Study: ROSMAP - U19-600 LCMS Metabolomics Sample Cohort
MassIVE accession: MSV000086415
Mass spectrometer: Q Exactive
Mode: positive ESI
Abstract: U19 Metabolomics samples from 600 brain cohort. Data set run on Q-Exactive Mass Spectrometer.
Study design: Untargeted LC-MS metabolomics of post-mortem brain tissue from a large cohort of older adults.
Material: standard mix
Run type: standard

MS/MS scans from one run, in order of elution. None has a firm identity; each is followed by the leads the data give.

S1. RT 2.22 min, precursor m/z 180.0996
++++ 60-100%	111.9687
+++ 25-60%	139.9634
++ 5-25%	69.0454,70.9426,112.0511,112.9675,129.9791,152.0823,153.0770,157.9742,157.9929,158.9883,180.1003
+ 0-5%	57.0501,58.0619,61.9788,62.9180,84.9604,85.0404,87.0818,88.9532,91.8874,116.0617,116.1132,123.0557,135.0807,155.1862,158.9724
Ion formula probably C8H15NNaO2+. Another ion of the same compound would help confirm this. Some main peaks are unassigned, so the spectrum may be mixed.

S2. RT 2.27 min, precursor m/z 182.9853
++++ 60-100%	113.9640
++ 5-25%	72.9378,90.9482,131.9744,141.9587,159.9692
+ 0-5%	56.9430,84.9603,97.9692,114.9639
Reads as inorganic or metal-containing ion. (p = 0.80)

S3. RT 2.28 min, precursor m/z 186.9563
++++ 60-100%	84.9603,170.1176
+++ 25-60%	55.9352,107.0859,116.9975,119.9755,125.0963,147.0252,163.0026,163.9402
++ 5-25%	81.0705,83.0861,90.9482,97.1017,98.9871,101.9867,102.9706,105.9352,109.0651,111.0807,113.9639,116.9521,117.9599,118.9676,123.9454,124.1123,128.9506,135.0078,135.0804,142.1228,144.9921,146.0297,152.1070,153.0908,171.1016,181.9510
Reads as inorganic or metal-containing ion. (p = 0.80)

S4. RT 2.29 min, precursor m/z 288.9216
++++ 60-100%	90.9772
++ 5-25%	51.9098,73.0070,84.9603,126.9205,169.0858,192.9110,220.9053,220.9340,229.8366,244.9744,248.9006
Reads as inorganic or metal-containing ion. (p = 0.80)

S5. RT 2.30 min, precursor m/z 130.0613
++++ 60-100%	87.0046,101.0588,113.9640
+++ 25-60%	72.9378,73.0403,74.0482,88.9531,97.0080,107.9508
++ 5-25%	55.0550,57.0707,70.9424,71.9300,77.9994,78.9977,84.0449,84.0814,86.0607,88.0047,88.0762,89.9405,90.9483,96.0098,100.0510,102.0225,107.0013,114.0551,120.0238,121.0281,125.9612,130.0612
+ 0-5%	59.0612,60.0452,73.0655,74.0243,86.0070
Fragments with one fitting formula: 100.0510 C3H6N3O+, 86.0607 C4H8NO+, 84.0449 C4H6NO+. Commonly read as 84.0449 (glutamate or glutamine fragment), though other structures fit. No formula scored well. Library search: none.

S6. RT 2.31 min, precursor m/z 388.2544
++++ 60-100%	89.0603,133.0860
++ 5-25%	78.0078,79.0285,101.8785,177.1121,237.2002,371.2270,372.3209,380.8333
[M+NH4]+ of C16H34O9, probably Octaethylene glycol, OCCOCCOCCOCCOCCOCCOCCOCCO. Class: Organooxygen compounds. (p = 0.89).
Candidates for C16H34O9 [M+NH4]+, with the chance of each: Octaethylene glycol, OCCOCCOCCOCCOCCOCCOCCOCCO (89%); something else (11%)
Annotated peaks: m/z 89.0603 C4H9O2+ from *CCOCCO; m/z 133.0860 C6H13O3+ from *CCOCCOCCO; m/z 177.1121 C8H17O4+ from *CCOCCOCCOCCO

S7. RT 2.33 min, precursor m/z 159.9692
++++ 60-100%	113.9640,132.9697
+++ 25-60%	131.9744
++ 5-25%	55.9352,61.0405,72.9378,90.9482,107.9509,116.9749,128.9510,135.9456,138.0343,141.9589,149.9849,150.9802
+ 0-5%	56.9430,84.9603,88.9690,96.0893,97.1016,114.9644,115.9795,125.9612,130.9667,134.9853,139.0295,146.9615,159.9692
Reads as inorganic or metal-containing ion. (p = 0.80)

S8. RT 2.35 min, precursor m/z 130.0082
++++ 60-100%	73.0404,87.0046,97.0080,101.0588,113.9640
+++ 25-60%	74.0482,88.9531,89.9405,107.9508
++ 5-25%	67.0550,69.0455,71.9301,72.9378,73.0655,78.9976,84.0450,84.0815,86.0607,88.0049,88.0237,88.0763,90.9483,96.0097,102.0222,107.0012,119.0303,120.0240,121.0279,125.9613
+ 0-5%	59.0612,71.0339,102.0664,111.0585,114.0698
No formula scored well. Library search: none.
